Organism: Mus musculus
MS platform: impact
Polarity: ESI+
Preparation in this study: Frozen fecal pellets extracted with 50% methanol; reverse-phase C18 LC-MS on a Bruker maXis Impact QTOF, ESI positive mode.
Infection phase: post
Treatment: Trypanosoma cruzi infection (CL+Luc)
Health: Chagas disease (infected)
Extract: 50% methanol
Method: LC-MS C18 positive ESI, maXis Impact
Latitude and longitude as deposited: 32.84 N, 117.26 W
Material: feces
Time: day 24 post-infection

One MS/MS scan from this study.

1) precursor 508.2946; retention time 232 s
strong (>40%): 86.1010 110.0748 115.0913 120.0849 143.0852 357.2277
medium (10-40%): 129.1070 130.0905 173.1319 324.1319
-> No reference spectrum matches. No confident formula.
